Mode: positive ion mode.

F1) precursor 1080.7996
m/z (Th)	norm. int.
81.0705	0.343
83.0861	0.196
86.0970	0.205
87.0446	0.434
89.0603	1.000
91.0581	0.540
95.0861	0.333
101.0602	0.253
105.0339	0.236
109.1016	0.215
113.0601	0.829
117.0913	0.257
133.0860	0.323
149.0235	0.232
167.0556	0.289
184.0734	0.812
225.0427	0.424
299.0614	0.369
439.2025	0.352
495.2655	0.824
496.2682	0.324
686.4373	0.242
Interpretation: Low-mass fragments fit 89.0603 C4H9O2+, 87.0446 C4H7O2+, 81.0705 C6H9+. Commonly read as 89.0603 (polyethylene glycol unit), though other structures fit. No confident formula. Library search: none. tR 3374 s.

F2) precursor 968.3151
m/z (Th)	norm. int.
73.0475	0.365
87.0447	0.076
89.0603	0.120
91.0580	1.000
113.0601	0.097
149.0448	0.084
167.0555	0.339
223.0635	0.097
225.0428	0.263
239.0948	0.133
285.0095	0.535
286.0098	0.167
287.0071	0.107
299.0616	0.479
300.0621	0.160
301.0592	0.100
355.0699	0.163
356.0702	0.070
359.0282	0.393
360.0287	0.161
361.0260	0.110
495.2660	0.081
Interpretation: Likely siloxane background ion. tR 3375 s.

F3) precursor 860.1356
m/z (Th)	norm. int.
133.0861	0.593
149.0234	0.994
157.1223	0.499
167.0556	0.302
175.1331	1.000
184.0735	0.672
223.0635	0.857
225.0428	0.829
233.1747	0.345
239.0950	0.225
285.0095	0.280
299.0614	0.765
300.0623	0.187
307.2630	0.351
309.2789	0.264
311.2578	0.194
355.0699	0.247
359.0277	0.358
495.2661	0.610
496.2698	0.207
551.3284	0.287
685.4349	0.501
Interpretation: Likely siloxane background ion. tR 3376 s.

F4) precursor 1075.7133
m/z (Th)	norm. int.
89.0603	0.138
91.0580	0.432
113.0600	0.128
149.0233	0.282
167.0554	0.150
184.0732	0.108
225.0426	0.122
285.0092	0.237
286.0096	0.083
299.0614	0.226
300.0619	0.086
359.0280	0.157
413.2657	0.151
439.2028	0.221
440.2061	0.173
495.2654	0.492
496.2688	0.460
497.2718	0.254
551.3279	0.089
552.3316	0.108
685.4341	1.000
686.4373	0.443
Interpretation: Low-mass fragments fit 89.0603 C4H9O2+. No confident formula. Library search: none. tR 3376 s.

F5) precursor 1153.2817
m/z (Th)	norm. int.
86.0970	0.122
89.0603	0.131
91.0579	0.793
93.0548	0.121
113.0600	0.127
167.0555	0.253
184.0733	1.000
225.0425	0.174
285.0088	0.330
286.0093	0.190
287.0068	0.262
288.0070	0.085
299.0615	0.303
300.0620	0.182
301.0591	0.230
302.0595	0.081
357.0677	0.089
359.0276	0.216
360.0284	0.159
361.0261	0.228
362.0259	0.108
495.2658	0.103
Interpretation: Low-mass fragments fit 93.0548 C3H9O3+, 89.0603 C4H9O2+, 86.0970 C5H12N+. No confident formula. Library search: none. tR 3378 s.

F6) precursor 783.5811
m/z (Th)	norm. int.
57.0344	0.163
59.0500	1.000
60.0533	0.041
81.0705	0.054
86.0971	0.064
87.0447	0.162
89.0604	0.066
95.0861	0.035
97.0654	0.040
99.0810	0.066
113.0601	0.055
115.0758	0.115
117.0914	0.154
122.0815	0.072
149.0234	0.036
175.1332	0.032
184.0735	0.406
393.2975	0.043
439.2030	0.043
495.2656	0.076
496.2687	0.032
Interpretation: Low-mass fragments fit 87.0447 C4H7O2+, 59.0500 C3H7O+, 57.0344 C3H5O+. No confident formula. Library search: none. tR 3379 s.

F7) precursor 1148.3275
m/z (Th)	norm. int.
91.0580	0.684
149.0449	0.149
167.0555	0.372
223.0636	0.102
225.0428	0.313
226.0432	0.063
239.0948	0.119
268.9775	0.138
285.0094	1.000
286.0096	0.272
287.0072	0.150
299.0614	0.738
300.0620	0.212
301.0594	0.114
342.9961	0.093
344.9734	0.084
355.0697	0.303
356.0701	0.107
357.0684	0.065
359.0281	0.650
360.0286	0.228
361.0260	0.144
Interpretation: Likely siloxane background ion. tR 3379 s.

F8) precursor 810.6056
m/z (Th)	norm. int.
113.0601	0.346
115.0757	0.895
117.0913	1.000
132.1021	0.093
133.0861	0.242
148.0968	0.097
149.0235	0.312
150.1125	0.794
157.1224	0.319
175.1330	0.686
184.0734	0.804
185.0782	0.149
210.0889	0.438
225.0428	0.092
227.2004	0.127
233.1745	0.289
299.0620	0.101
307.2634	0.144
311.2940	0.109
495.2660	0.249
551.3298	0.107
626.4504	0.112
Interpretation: Low-mass fragments fit 150.1125 C6H16NO3+, 148.0968 C6H14NO3+. No confident formula. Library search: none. tR 3382 s.

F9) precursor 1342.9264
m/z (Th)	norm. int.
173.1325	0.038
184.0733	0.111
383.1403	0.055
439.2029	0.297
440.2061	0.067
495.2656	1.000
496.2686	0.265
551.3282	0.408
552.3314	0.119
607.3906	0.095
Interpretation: Likely Tris(2,4-di-tert-butylphenyl)phosphate, CC(C)(C)c1ccc(OP(=O)(Oc2ccc(C(C)(C)C)cc2C(C)(C)C)Oc2ccc(C(C)(C)C)cc2C(C)(C)C)c(C(C)(C)C)c1 (C42H63O4P, [2M+NH4]+). Class: Organic phosphoric acids and derivatives. This ion alone may not settle the call. tR 3382 s.

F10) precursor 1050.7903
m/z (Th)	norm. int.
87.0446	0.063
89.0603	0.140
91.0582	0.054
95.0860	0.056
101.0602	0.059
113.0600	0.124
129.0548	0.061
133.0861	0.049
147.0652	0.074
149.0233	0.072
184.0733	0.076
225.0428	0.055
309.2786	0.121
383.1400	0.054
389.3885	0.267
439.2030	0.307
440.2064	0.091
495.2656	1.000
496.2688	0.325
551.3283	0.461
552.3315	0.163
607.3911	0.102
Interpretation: Low-mass fragments fit 89.0603 C4H9O2+, 87.0446 C4H7O2+. No confident formula. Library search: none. tR 3383 s.

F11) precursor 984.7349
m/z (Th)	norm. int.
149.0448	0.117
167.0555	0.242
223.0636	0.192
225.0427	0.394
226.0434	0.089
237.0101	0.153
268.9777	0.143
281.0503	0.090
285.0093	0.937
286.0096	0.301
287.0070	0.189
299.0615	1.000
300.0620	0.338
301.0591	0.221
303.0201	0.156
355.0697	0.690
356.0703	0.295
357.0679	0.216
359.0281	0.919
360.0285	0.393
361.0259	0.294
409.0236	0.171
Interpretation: Likely siloxane background ion. tR 3384 s.

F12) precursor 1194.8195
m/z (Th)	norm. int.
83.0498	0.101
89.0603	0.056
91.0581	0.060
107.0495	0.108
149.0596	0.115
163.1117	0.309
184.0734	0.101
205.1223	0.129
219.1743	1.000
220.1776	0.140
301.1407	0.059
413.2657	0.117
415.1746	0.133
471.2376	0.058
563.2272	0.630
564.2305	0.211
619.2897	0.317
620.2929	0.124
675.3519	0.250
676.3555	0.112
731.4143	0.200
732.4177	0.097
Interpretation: Likely Antioxidant 1010, CC(C)(C)c1cc(CCC(=O)OCC(COC(=O)CCc2cc(C(C)(C)C)c(O)c(C(C)(C)C)c2)(COC(=O)CCc2cc(C(C)(C)C)c(O)c(C(C)(C)C)c2)COC(=O)CCc2cc(C(C)(C)C)c(O)c(C(C)(C)C)c2)cc(C(C)(C)C)c1O (C73H108O12, [M+NH4]+). tR 3385 s.
Chance of each structure for C73H108O12 [M+NH4]+: Antioxidant 1010, CC(C)(C)c1cc(CCC(=O)OCC(COC(=O)CCc2cc(C(C)(C)C)c(O)c(C(C)(C)C)c2)(COC(=O)CCc2cc(C(C)(C)C)c(O)c(C(C)(C)C)c2)COC(=O)CCc2cc(C(C)(C)C)c(O)c(C(C)(C)C)c2)cc(C(C)(C)C)c1O (81%); none of these (19%)

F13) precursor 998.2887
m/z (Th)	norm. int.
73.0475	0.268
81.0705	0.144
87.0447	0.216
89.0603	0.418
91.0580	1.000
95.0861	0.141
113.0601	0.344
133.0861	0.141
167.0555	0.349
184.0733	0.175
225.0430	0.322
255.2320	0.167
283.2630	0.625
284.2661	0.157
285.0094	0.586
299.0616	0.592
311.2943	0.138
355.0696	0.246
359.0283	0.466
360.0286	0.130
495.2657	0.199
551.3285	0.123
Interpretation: Low-mass fragments fit 89.0603 C4H9O2+, 87.0447 C4H7O2+, 81.0705 C6H9+. Commonly read as 89.0603 (polyethylene glycol unit), though other structures fit. No confident formula. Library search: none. tR 3386 s.

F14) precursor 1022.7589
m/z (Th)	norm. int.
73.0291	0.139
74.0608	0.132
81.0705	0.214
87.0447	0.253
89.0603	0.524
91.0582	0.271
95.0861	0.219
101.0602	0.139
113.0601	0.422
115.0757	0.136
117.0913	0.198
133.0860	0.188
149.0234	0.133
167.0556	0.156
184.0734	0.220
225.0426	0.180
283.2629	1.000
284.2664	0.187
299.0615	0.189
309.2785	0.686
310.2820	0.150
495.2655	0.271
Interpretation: Best ion formula, uncertain: C51H108NO18+. The call may need more than this one scan. tR 3387 s.

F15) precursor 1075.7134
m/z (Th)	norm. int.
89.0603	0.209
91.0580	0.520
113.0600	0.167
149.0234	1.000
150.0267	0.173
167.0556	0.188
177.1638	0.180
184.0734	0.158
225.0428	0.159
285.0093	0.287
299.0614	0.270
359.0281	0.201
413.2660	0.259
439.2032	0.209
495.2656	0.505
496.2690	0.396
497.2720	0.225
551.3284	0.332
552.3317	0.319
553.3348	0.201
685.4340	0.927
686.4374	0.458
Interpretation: Low-mass fragments fit 89.0603 C4H9O2+. Commonly read as 89.0603 (polyethylene glycol unit), though other structures fit. No confident formula. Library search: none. tR 3388 s.

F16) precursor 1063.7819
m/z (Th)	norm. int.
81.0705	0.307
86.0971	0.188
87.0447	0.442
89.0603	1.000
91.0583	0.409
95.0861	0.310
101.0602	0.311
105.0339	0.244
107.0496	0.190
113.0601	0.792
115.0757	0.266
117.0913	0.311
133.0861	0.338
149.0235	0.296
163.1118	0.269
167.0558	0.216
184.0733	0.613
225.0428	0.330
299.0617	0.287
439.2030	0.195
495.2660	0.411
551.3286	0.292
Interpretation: Low-mass fragments fit 89.0603 C4H9O2+, 87.0447 C4H7O2+, 81.0705 C6H9+. Commonly read as 89.0603 (polyethylene glycol unit), though other structures fit. No confident formula. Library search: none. tR 3388 s.

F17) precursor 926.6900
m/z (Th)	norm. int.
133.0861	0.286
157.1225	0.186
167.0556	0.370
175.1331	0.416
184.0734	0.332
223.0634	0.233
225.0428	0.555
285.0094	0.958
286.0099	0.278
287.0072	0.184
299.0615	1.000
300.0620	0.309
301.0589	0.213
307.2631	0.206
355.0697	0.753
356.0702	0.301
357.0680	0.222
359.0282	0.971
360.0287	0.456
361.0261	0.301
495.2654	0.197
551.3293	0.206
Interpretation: Likely siloxane background ion. tR 3388 s.

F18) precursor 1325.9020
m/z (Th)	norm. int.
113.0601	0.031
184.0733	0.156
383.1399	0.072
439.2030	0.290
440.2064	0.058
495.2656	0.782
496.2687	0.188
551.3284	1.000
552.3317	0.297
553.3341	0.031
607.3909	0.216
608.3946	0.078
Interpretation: Best ion formula, uncertain: C84H127O8P2+. This ion alone may not settle the call. Some main peaks are unassigned, so the spectrum may be mixed. tR 3388 s.

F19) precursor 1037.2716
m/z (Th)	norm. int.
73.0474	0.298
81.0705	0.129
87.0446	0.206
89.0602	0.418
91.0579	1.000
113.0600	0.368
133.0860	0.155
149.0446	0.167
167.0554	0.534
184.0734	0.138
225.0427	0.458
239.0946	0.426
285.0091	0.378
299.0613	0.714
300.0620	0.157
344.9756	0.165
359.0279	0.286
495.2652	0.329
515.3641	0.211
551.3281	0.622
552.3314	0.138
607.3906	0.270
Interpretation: Likely siloxane background ion. tR 3393 s.

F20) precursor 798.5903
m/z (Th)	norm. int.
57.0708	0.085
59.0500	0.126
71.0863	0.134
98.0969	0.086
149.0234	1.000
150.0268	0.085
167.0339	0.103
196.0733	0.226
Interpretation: Low-mass fragments fit 98.0969 C6H12N+, 71.0863 C5H11+, 59.0500 C3H7O+. No confident formula. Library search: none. tR 3395 s.

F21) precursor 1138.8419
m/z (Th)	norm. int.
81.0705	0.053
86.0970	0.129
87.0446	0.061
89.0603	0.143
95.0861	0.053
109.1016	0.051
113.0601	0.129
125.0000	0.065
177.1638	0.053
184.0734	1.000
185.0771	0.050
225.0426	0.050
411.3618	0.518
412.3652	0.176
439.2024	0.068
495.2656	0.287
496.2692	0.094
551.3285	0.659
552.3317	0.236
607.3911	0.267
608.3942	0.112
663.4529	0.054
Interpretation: Low-mass fragments fit 89.0603 C4H9O2+, 87.0446 C4H7O2+, 86.0970 C5H12N+. No confident formula. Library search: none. tR 3395 s.

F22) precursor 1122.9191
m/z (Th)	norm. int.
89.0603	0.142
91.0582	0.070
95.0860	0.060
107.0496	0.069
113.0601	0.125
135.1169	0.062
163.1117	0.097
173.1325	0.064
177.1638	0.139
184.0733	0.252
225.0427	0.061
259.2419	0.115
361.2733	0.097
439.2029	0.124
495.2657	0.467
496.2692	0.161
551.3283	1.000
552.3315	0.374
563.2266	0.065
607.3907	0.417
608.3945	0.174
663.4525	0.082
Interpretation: Low-mass fragments fit 89.0603 C4H9O2+. No confident formula. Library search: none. tR 3395 s.

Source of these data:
Species: Theonella swinhoei
Acquired on: Q Exactive
Study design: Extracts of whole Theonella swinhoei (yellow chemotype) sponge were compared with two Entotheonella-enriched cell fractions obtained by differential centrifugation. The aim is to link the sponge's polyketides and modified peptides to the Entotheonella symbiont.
Strain: yellow chemotype
Study: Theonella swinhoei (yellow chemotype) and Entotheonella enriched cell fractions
